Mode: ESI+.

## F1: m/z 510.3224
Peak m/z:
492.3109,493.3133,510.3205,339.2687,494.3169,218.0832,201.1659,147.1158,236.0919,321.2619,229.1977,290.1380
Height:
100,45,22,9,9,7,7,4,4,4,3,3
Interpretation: Mass differences fit H2O to 492.3109. Ion formula probably C31H44NO5+. Class: Steroids and steroid derivatives. RT = 5.3 min

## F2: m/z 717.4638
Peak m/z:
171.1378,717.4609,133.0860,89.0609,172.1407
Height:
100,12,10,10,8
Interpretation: [M+H]+ of C34H68O15, probably CCCCCCCC(=O)OCCOCCOCCOCCOCCOCCOCCOCCOCCOCCOCCOCCOCCO. RT = 5.1 min.
Candidates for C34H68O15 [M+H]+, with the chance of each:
CCCCCCCC(=O)OCCOCCOCCOCCOCCOCCOCCOCCOCCOCCOCCOCCOCCO: 0.73
other: 0.27

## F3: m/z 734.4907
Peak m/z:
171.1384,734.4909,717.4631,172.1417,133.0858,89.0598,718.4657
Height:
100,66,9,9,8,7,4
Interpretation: [M+NH4]+ of C34H68O15, probably CCCCCCCC(=O)OCCOCCOCCOCCOCCOCCOCCOCCOCCOCCOCCOCCOCCO. Class: Fatty Acyls. RT = 5.1 min.
Candidates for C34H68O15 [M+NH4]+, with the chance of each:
CCCCCCCC(=O)OCCOCCOCCOCCOCCOCCOCCOCCOCCOCCOCCOCCOCCO: 0.74
CCCCC(CC)C(=O)OCCOCCOCCOCCOCCOCCOCCOCCOCCOCCOCCOCCOCCO: 0.04
other: 0.22

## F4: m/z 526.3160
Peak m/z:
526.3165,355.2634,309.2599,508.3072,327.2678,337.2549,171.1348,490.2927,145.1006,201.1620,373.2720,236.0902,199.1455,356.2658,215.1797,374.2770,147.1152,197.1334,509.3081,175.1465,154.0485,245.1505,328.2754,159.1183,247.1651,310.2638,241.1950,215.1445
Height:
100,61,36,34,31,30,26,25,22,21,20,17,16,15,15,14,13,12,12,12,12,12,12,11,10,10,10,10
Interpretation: Mass differences fit 2 H2O to 490.2927. Ion formula probably C31H44NO6+. This scan alone may not settle the call. RT = 5.2 min

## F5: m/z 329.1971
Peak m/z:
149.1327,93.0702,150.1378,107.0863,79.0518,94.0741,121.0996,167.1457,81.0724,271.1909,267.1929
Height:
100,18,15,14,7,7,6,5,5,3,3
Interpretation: Mass differences fit C6H12O6 to 149.1327. Likely formula C17H28O6 ([M+H]+, ion C17H29O6+). This scan alone may not settle the call. RT = 5.3 min

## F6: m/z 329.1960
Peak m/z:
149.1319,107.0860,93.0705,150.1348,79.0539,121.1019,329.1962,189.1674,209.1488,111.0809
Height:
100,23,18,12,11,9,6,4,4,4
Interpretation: Mass differences fit C6H12O6 to 149.1319. Fragment formulas: 149.1319 C11H17+, 107.0860 C8H11+, 93.0705 C7H9+, 79.0539 C6H7+. Likely formula C17H28O6 ([M+H]+, ion C17H29O6+). Class: Carboxylic acids and derivatives. RT = 5.3 min

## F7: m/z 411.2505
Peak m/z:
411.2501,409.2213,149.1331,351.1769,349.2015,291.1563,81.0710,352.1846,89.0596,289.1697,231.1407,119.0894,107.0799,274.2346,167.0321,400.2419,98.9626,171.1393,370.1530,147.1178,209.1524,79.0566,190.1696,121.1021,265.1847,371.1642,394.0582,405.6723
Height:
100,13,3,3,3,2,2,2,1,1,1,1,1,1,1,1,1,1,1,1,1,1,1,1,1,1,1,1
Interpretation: Ion formula probably C24H36NaO4+. This scan alone may not settle the call. RT = 5.2 min

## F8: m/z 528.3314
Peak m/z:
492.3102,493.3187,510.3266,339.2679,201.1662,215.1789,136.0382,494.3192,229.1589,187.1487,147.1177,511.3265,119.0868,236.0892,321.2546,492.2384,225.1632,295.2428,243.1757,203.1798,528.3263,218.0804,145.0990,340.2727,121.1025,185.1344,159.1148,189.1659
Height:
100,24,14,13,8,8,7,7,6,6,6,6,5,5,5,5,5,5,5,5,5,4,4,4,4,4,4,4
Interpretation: Mass differences fit 2 H2O to 492.3102. Ion formula probably C31H46NO6+. The call may need more than this one scan. RT = 5.3 min.
Candidates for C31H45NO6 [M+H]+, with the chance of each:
CC(CCC(=O)Nc1ccc(O)c(C(=O)O)c1)C1CCC2C3CCC4CC(O)CCC4(C)C3CC(O)C12C (in silico): 0.08
CC(CCC(=O)Nc1ccc(O)c(C(=O)O)c1)C1CCC2C3C(O)CC4CC(O)CCC4(C)C3CCC12C: 0.03
other: 0.89

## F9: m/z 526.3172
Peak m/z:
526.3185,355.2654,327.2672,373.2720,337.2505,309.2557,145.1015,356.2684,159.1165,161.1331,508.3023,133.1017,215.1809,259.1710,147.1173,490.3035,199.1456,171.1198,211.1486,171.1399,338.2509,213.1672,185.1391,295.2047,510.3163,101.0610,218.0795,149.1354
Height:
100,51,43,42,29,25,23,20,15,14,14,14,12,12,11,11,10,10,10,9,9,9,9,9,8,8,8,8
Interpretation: Likely formula C31H43NO6 ([M+H]+, ion C31H44NO6+). This scan alone may not settle the call. RT = 5.2 min

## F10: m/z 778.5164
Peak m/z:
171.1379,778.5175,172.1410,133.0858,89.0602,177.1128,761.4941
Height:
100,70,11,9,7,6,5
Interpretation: [M+NH4]+ of C36H72O16, probably CCCCCCCC(=O)OCCOCCOCCOCCOCCOCCOCCOCCOCCOCCOCCOCCOCCOCCO. Class: Fatty Acyls. RT = 5.1 min.
Candidates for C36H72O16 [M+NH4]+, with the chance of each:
CCCCCCCC(=O)OCCOCCOCCOCCOCCOCCOCCOCCOCCOCCOCCOCCOCCOCCO: 0.72
CCCCC(CC)C(=O)OCCOCCOCCOCCOCCOCCOCCOCCOCCOCCOCCOCCOCCOCCO: 0.04
other: 0.24

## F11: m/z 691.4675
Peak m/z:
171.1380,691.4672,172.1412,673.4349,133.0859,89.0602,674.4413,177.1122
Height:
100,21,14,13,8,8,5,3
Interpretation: Ion formula probably C32H68NO14+. The selected precursor is its M+1 isotope peak. RT = 5.1 min

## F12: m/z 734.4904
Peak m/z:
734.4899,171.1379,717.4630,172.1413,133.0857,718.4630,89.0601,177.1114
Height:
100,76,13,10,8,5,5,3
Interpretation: Mass differences fit NH3 to 717.4630. Fragments: 717.4630 C34H69O15+, 171.1379 C10H19O2+, 89.0601 C4H9O2+. [M+NH4]+ of C34H68O15, probably CCCCCCCC(=O)OCCOCCOCCOCCOCCOCCOCCOCCOCCOCCOCCOCCOCCO. RT = 5.1 min.
Candidates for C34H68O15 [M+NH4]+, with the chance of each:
CCCCCCCC(=O)OCCOCCOCCOCCOCCOCCOCCOCCOCCOCCOCCOCCOCCO: 0.74
CCCCC(CC)C(=O)OCCOCCOCCOCCOCCOCCOCCOCCOCCOCCOCCOCCOCCO: 0.04
other: 0.22

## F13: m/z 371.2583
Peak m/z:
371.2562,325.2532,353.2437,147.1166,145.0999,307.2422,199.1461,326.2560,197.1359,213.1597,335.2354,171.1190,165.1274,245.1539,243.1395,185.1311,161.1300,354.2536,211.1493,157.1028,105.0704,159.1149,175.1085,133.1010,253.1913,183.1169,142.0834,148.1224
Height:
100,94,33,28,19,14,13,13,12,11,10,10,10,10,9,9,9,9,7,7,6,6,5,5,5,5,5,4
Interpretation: Mass differences fit 2 H2O to 335.2354, CH2O2 to 325.2532, CH2O2 + H2O to 307.2422. Ion formula C24H35O3+; adduct and structure open. This scan alone may not settle the call. RT = 5.3 min

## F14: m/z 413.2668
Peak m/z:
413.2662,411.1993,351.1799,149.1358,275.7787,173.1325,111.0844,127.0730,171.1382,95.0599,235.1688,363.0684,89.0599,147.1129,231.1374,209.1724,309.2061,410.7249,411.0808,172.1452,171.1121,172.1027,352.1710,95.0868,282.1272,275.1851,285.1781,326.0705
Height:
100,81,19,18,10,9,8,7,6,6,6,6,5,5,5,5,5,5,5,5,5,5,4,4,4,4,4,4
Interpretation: Ion formula probably C24H38NaO4+. This scan alone may not settle the call. Much of the strong signal is not assigned to this ion. RT = 5.2 min

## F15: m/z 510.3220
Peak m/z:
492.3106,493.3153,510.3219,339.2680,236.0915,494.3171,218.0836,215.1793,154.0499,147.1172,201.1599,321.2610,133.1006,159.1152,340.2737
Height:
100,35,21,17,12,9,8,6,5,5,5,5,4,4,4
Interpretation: Mass differences fit H2O to 492.3106. Fragment formulas: 492.3106 C31H42NO4+, 339.2680 C24H35O+, 236.0915 C12H14NO4+. Ion formula probably C31H44NO5+. Class: Steroids and steroid derivatives. RT = 5.3 min

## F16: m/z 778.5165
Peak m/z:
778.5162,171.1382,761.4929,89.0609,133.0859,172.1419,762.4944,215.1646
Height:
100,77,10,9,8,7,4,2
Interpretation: [M+NH4]+ of C36H72O16, probably CCCCCCCC(=O)OCCOCCOCCOCCOCCOCCOCCOCCOCCOCCOCCOCCOCCOCCO. RT = 5.1 min.
Candidates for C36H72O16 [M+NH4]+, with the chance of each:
CCCCCCCC(=O)OCCOCCOCCOCCOCCOCCOCCOCCOCCOCCOCCOCCOCCOCCO: 0.72
CCCCC(CC)C(=O)OCCOCCOCCOCCOCCOCCOCCOCCOCCOCCOCCOCCOCCOCCO: 0.04
other: 0.24

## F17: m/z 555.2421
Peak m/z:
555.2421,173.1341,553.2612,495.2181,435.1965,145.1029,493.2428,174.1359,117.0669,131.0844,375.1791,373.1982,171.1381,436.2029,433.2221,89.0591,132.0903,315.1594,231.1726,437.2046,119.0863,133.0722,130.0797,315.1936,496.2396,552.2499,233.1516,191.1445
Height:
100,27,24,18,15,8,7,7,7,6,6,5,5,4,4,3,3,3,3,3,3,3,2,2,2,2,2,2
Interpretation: Mass differences fit C2H4O2 to 495.2181, C6H12O6 to 375.1791. Ion formula probably C25H40NaO12+. This scan alone may not settle the call. RT = 5.2 min

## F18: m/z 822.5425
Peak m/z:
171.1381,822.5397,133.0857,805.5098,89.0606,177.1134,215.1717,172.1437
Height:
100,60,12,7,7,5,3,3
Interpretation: [M+NH4]+ of C38H76O17, probably CCCCCCCC(=O)OCCOCCOCCOCCOCCOCCOCCOCCOCCOCCOCCOCCOCCOCCOCCO. Class: Fatty Acyls. RT = 5.1 min.
Candidates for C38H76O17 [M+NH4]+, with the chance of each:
CCCCCCCC(=O)OCCOCCOCCOCCOCCOCCOCCOCCOCCOCCOCCOCCOCCOCCOCCO: 0.73
CCCCC(CC)C(=O)OCCOCCOCCOCCOCCOCCOCCOCCOCCOCCOCCOCCOCCOCCOCCO: 0.04
other: 0.23

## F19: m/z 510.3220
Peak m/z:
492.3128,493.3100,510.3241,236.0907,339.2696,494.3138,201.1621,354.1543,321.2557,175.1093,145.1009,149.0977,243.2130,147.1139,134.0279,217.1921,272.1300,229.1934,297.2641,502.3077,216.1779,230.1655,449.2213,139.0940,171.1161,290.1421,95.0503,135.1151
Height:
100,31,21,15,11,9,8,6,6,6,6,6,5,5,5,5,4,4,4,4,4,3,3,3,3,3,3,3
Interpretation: Mass differences fit H2O to 492.3128. Small ions: 145.1009 C11H13+. Formula: undetermined. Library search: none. RT = 5.3 min

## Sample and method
Organism or sample type: Homo sapiens
Acquired on: maXis impact HD
Extract: 90% ethanol-water
Method: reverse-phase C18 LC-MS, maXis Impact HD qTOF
Material: stool (fecal swab)
Data set: American Gut Phase 1 - Metabolomics
